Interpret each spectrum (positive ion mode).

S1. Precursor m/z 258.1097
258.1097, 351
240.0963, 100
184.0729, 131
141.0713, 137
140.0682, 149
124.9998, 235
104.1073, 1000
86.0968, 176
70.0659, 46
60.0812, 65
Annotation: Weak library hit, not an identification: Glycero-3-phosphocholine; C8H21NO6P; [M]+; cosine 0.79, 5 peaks. Formula candidates: C8H21NO6P+, score 0.82. If right, neutral C8H20NO6P, [M+H]+. Under C8H21NO6P+: assigned ions: 184.0729 C5H15NO4P+, 124.9998 C2H6O4P+, 104.1073 C5H14NO+, 86.0968 C5H12N+, 70.0659 C4H8N+, 60.0812 C3H10N+. tR 54 s.

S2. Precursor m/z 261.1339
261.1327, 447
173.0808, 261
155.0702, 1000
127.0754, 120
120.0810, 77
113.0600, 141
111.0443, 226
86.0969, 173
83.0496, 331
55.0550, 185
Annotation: Low-mass fragments fit 120.0810 C8H10N+, 113.0600 C6H9O2+, 111.0443 C6H7O2+, 86.0969 C5H12N+, 83.0496 C5H7O+, 55.0550 C4H7+. Often a marker: 86.0969 (leucine or isoleucine immonium); isomers are possible. tR 134 s.

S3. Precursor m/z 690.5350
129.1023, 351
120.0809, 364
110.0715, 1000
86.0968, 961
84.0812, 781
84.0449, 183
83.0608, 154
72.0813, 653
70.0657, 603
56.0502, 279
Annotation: Low-mass fragments fit 120.0809 C8H10N+, 110.0715 C5H8N3+, 86.0968 C5H12N+, 84.0812 C5H10N+, 84.0449 C4H6NO+, 83.0608 C4H7N2+, 72.0813 C4H10N+, 70.0657 C4H8N+, 56.0502 C3H6N+. Often a marker: 120.0809 (phenylalanine immonium), 110.0715 (histidine immonium), 86.0968 (leucine or isoleucine immonium); isomers are possible. tR 151 s.

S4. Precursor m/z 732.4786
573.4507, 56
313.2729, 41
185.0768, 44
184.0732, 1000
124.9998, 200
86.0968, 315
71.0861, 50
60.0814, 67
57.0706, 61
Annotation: Low-mass fragments fit 86.0968 C5H12N+, 71.0861 C5H11+, 60.0814 C3H10N+, 57.0706 C4H9+. tR 195 s.

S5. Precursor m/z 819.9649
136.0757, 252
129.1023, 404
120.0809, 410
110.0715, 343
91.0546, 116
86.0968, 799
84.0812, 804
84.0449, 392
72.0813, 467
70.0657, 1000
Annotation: Low-mass fragments fit 120.0809 C8H10N+, 110.0715 C5H8N3+, 91.0546 C7H7+, 86.0968 C5H12N+, 84.0812 C5H10N+, 84.0449 C4H6NO+, 72.0813 C4H10N+, 70.0657 C4H8N+. Often a marker: 120.0809 (phenylalanine immonium), 110.0715 (histidine immonium), 86.0968 (leucine or isoleucine immonium); isomers are possible. tR 152 s.

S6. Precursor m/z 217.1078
217.1067, 868 C10H17O5+ precursor
173.0808, 126 C8H13O4+ (loss of C2H4O)
155.0703, 1000 C8H11O3+ (loss of C2H6O2)
129.0547, 131 C6H9O3+ (loss of C4H8O2)
127.0756, 97 C7H11O2+ (loss of C3H6O3)
113.0600, 90 C6H9O2+
111.0443, 348 C6H7O2+
101.0602, 95 C5H9O2+
83.0497, 398 C5H7O+
55.0550, 269 C4H7+
Annotation: Ion C10H17O5+, likely [M+H]+ of C10H16O5; structure open. tR 129 s.
Candidates, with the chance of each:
- Lactone G (AA-DEG), O=C1CCCCC(=O)OCCOCCO1 as [M+H]+ 30%
- bis(2-hydroxyethyl) hexanedioate, O=C(CCCCC(=O)OCCO)OCCO as [M+H-H2O]+ 14%
- other 56%

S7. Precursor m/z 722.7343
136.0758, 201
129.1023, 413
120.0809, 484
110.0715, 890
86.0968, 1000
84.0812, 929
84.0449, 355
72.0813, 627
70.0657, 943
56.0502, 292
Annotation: Formula candidates: C47H96NO3+, score 0.25. Low-mass fragments fit 120.0809 C8H10N+, 110.0715 C5H8N3+, 86.0968 C5H12N+, 84.0812 C5H10N+, 84.0449 C4H6NO+, 72.0813 C4H10N+, 70.0657 C4H8N+, 56.0502 C3H6N+. Often a marker: 120.0809 (phenylalanine immonium), 110.0715 (histidine immonium), 86.0968 (leucine or isoleucine immonium); isomers are possible. tR 149 s.

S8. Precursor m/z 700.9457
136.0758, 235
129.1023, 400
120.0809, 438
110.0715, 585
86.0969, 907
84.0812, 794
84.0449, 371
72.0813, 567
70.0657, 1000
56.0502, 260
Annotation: Low-mass fragments fit 120.0809 C8H10N+, 110.0715 C5H8N3+, 86.0969 C5H12N+, 84.0812 C5H10N+, 84.0449 C4H6NO+, 72.0813 C4H10N+, 70.0657 C4H8N+, 56.0502 C3H6N+. Often a marker: 120.0809 (phenylalanine immonium), 110.0715 (histidine immonium), 86.0969 (leucine or isoleucine immonium); isomers are possible. tR 151 s.

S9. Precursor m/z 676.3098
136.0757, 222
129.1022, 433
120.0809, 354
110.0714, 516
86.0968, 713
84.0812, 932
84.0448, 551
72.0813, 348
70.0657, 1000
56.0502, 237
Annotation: Low-mass fragments fit 120.0809 C8H10N+, 110.0714 C5H8N3+, 86.0968 C5H12N+, 84.0812 C5H10N+, 84.0448 C4H6NO+, 72.0813 C4H10N+, 70.0657 C4H8N+, 56.0502 C3H6N+. Often a marker: 120.0809 (phenylalanine immonium), 110.0714 (histidine immonium), 86.0968 (leucine or isoleucine immonium); isomers are possible. tR 147 s.

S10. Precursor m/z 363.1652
363.1703, 181
345.1530, 184
217.1070, 404 C10H17O5+
173.0808, 1000 C8H13O4+
155.0702, 339 C8H11O3+
153.0407, 325 C4H9O6+
111.0443, 292 C6H7O2+
101.0601, 173 C5H9O2+
83.0496, 167 C5H7O+
55.0549, 128 C4H7+
Annotation: Tentatively O=C(O)CCCCC(=O)OCCOCCOC(=O)CCCCC(=O)O (C16H26O9, [M+H]+). Likely class: Carboxylic acids and derivatives. tR 145 s.
Candidates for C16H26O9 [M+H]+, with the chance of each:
- O=C(O)CCCCC(=O)OCCOCCOC(=O)CCCCC(=O)O 51%
- other 49%

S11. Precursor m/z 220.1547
220.1542, 103 C10H22NO4+ precursor
129.0911, 1000 C7H13O2+ (loss of C3H9NO2)
57.0706, 111 C4H9+
Annotation: Ion formula probably C10H22NO4+. tR 127 s.

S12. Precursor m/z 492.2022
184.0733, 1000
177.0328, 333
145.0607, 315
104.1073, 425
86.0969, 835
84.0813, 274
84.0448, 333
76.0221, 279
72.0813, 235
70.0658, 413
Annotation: Low-mass fragments fit 145.0607 C5H9N2O3+, 104.1073 C5H14NO+, 86.0969 C5H12N+, 84.0813 C5H10N+, 84.0448 C4H6NO+, 72.0813 C4H10N+, 70.0658 C4H8N+. Often a marker: 104.1073 (choline), 84.0813 (lysine or pipecolate immonium), 84.0448 (glutamate or glutamine fragment); isomers are possible. tR 140 s.

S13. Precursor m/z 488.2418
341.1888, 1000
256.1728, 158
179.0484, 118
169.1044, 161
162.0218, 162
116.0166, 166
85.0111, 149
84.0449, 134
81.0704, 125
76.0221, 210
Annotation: Formula candidates: C22H38N3O7S+, score 0.59. If right, neutral C22H37N3O7S, [M+H]+. Under C22H38N3O7S+: assigned ions: 341.1888 C17H29N2O3S+, 256.1728 C14H26NOS+, 179.0484 C5H11N2O3S+, 169.1044 C10H17S+, 162.0218 C5H8NO3S+, 116.0166 C4H6NOS+, 85.0111 C4H5S+, 84.0449 C4H6NO+, 81.0704 C6H9+, 76.0221 C2H6NS+. tR 154 s.

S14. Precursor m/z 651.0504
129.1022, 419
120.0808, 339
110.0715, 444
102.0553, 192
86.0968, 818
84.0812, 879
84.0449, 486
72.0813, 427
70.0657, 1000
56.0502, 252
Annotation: Low-mass fragments fit 120.0808 C8H10N+, 110.0715 C5H8N3+, 102.0553 C4H8NO2+, 86.0968 C5H12N+, 84.0812 C5H10N+, 84.0449 C4H6NO+, 72.0813 C4H10N+, 70.0657 C4H8N+, 56.0502 C3H6N+. Often a marker: 120.0808 (phenylalanine immonium), 110.0715 (histidine immonium), 84.0812 (lysine or pipecolate immonium); isomers are possible. tR 148 s.

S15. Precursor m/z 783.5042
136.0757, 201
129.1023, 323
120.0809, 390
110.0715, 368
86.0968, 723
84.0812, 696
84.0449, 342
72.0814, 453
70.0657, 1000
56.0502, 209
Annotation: Low-mass fragments fit 120.0809 C8H10N+, 110.0715 C5H8N3+, 86.0968 C5H12N+, 84.0812 C5H10N+, 84.0449 C4H6NO+, 72.0814 C4H10N+, 70.0657 C4H8N+, 56.0502 C3H6N+. Often a marker: 120.0809 (phenylalanine immonium), 110.0715 (histidine immonium), 86.0968 (leucine or isoleucine immonium); isomers are possible. tR 151 s.

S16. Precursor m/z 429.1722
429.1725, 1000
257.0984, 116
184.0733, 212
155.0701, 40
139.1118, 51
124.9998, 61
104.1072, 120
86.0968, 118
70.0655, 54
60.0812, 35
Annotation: Low-mass fragments fit 104.1072 C5H14NO+, 86.0968 C5H12N+, 70.0655 C4H8N+, 60.0812 C3H10N+. Often a marker: 104.1072 (choline), 70.0655 (proline immonium); isomers are possible. tR 148 s.

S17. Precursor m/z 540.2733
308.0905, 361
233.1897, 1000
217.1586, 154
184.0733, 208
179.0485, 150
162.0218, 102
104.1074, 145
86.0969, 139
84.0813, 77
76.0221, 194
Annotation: Low-mass fragments fit 104.1074 C5H14NO+, 86.0969 C5H12N+, 84.0813 C5H10N+. tR 156 s.

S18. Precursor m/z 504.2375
308.0905, 800 C10H18N3O6S+
233.0590, 188
179.0484, 775 C5H11N2O3S+
162.0218, 439
130.0500, 165 C5H8NO3+
116.0167, 209 C4H6NOS+
111.1171, 170 C8H15+
84.0448, 304 C4H6NO+
76.0221, 767 C2H6NS+
69.0705, 1000 C5H9+
Annotation: Ion C22H38N3O8S+, likely [M+H]+ of C22H37N3O8S; structure open. Likely class: Carboxylic acids and derivatives. tR 147 s.

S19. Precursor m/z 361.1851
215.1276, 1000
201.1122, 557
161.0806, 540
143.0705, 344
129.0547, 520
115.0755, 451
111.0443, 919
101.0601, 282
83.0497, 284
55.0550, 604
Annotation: Losses from the precursor: C6H10O4 to 215.1276. Low-mass fragments fit 115.0755 C6H11O2+, 111.0443 C6H7O2+, 101.0601 C5H9O2+, 83.0497 C5H7O+, 55.0550 C4H7+. tR 159 s.

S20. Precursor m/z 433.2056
433.2081, 538 C20H33O10+ precursor
345.1530, 113
217.1067, 102 C10H17O5+
184.0735, 92
173.0807, 302 C8H13O4+
155.0701, 1000 C8H11O3+
127.0754, 103 C7H11O2+
111.0443, 226 C6H7O2+
83.0496, 323 C5H7O+
55.0549, 169 C4H7+
Annotation: Ion formula probably C20H33O10+. Likely class: Carboxylic acids and derivatives. tR 147 s.
Candidates, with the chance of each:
- 1,4,7,14,17,20-hexaoxacyclohexacosane-8,13,21,26-tetrone, O=C1CCCCC(=O)OCCOCCOC(=O)CCCCC(=O)OCCOCCO1 as [M+H]+ 50%
- Lactone G (AA-DEG), O=C1CCCCC(=O)OCCOCCO1 as [2M+H]+ 4%
- other 46%

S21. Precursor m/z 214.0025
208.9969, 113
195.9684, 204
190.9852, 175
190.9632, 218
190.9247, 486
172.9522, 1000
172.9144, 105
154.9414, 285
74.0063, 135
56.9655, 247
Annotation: Likely inorganic or metal-containing ion. tR 51 s.

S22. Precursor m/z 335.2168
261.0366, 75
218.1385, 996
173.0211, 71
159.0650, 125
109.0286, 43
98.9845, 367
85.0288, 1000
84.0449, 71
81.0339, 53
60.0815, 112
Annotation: Low-mass fragments fit 85.0288 C4H5O2+, 84.0449 C4H6NO+, 81.0339 C5H5O+, 60.0815 C3H10N+. Often a marker: 85.0288 (the acylcarnitine marker); isomers are possible. tR 26 s.

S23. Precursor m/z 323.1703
261.1328, 81 C12H21O6+ from *CCOC(=O)CCCCC(=O)OCCOCCO
217.1069, 1000 C10H17O5+ from *C(=O)CCCCC(=O)OCCOCCO
173.0808, 445 C8H13O4+
155.0702, 471 C8H11O3+
153.0407, 88 C4H9O6+
129.0547, 100 C6H9O3+
111.0443, 398 C6H7O2+
101.0600, 102 C5H9O2+
83.0496, 174 C5H7O+
55.0549, 112 C4H7+
Annotation: [M+H]+ of C14H26O8, probably bis[2-(2-hydroxyethoxy)ethyl] hexanedioate, O=C(CCCCC(=O)OCCOCCO)OCCOCCO. Likely class: Fatty Acyls. tR 137 s.
Candidates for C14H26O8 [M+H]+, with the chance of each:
- bis[2-(2-hydroxyethoxy)ethyl] hexanedioate, O=C(CCCCC(=O)OCCOCCO)OCCOCCO 71%
- other 29%

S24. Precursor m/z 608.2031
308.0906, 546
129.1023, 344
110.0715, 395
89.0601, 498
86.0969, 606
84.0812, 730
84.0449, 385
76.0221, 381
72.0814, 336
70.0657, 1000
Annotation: Low-mass fragments fit 110.0715 C5H8N3+, 89.0601 C4H9O2+, 86.0969 C5H12N+, 84.0812 C5H10N+, 84.0449 C4H6NO+, 72.0814 C4H10N+, 70.0657 C4H8N+. Often a marker: 110.0715 (histidine immonium), 89.0601 (polyethylene glycol unit), 84.0812 (lysine or pipecolate immonium); isomers are possible. tR 138 s.

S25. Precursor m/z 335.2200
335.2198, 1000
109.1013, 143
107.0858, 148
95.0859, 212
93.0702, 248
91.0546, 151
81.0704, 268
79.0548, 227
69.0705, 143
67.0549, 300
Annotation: Low-mass fragments fit 109.1013 C8H13+, 107.0858 C8H11+, 95.0859 C7H11+, 93.0702 C7H9+, 91.0546 C7H7+, 81.0704 C6H9+, 79.0548 C6H7+, 69.0705 C5H9+, 67.0549 C5H7+. Often a marker: 91.0546 (benzyl or tropylium); isomers are possible. tR 168 s.

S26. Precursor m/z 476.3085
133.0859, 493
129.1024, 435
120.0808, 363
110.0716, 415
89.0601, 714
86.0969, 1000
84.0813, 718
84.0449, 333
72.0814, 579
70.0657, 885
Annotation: Low-mass fragments fit 120.0808 C8H10N+, 110.0716 C5H8N3+, 89.0601 C4H9O2+, 86.0969 C5H12N+, 84.0813 C5H10N+, 84.0449 C4H6NO+, 72.0814 C4H10N+, 70.0657 C4H8N+. Often a marker: 120.0808 (phenylalanine immonium), 110.0716 (histidine immonium), 89.0601 (polyethylene glycol unit); isomers are possible. tR 137 s.

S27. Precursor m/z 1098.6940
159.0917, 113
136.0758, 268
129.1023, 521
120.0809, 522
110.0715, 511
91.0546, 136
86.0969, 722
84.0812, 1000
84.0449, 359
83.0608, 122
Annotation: Low-mass fragments fit 159.0917 C10H11N2+, 120.0809 C8H10N+, 110.0715 C5H8N3+, 91.0546 C7H7+, 86.0969 C5H12N+, 84.0812 C5H10N+, 84.0449 C4H6NO+, 83.0608 C4H7N2+. Often a marker: 120.0809 (phenylalanine immonium), 110.0715 (histidine immonium), 86.0969 (leucine or isoleucine immonium); isomers are possible. tR 149 s.

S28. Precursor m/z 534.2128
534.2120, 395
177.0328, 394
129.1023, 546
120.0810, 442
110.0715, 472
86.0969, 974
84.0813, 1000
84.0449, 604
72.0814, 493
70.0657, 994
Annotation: Low-mass fragments fit 120.0810 C8H10N+, 110.0715 C5H8N3+, 86.0969 C5H12N+, 84.0813 C5H10N+, 84.0449 C4H6NO+, 72.0814 C4H10N+, 70.0657 C4H8N+. Often a marker: 120.0810 (phenylalanine immonium), 110.0715 (histidine immonium), 84.0813 (lysine or pipecolate immonium); isomers are possible. tR 141 s.

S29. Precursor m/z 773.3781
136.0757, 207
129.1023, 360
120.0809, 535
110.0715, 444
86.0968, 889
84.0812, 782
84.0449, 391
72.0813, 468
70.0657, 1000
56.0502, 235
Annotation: Low-mass fragments fit 120.0809 C8H10N+, 110.0715 C5H8N3+, 86.0968 C5H12N+, 84.0812 C5H10N+, 84.0449 C4H6NO+, 72.0813 C4H10N+, 70.0657 C4H8N+, 56.0502 C3H6N+. Often a marker: 120.0809 (phenylalanine immonium), 110.0715 (histidine immonium), 86.0968 (leucine or isoleucine immonium); isomers are possible. tR 152 s.

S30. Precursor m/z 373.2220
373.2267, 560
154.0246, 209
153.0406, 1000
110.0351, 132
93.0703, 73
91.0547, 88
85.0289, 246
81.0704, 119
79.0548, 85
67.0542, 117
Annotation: Formula candidates: C20H29N4O3+, score 0.33. Low-mass fragments fit 110.0351 C4H4N3O+, 93.0703 C7H9+, 91.0547 C7H7+, 85.0289 C4H5O2+, 81.0704 C6H9+, 79.0548 C6H7+, 67.0542 C5H7+. tR 168 s.

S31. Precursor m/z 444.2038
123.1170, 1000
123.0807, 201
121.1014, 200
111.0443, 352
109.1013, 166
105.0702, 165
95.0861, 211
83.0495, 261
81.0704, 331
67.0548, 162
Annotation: Formula candidates: C21H34NO7S+, score 0.81. Under C21H34NO7S+: assigned ions: 123.1170 C9H15+, 123.0807 C8H11O+, 121.1014 C9H13+, 111.0443 C6H7O2+, 109.1013 C8H13+, 105.0702 C8H9+, 95.0861 C7H11+, 83.0495 C5H7O+, 81.0704 C6H9+, 67.0548 C5H7+. tR 150 s.

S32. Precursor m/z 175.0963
161.0808, 274 C7H13O4+ (loss of CH2)
143.0704, 256 C7H11O3+ (loss of CH4O)
129.0547, 530 C6H9O3+ (loss of C2H6O)
119.0858, 187
115.0755, 1000 C6H11O2+ from *CCCCC(=O)OC
111.0442, 830 C6H7O2+ (loss of C2H8O2)
97.1014, 200 C7H13+ (loss of CH2O4)
83.0496, 308 C5H7O+ (loss of C3H8O3)
73.0654, 321 C4H9O+
55.0549, 570 C4H7+
Annotation: [M+H]+ of C8H14O4, probably Dimethyl adipate, COC(=O)CCCCC(=O)OC. Likely class: Fatty Acyls. tR 153 s.
Candidates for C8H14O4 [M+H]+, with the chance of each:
- Dimethyl adipate, COC(=O)CCCCC(=O)OC 72%
- other 28%

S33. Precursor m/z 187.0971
187.0968, 894 C9H15O4+ precursor
155.0702, 1000 C8H11O3+ (loss of CH4O)
129.0547, 190 C6H9O3+ (loss of C3H6O)
127.0755, 103 C7H11O2+ (loss of C2H4O2)
115.0756, 136 C6H11O2+ (loss of C3H4O2)
111.0443, 375 C6H7O2+ (loss of C3H8O2)
97.0651, 104 C6H9O+ (loss of C3H6O3)
83.0496, 316 C5H7O+
73.0654, 148 C4H9O+
55.0550, 269 C4H7+
Annotation: Ion C9H15O4+, likely [M+H]+ of C9H14O4; structure open. tR 139 s.

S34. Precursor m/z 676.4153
676.4168, 72 C34H63NO10P+ precursor
184.0733, 1000 C5H15NO4P+
124.9999, 211 C2H6O4P+
86.0968, 326 C5H12N+
60.0814, 60 C3H10N+
Annotation: A weak lead: PC 26:3;O2, C34H62NO10P, [M+H]+. tR 178 s.

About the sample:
Source: Golden Syrian hamster
Instrument: Q Exactive Plus
Treatment: antibiotics
Health: infected with Leishmania donovani
Material: liver
Method: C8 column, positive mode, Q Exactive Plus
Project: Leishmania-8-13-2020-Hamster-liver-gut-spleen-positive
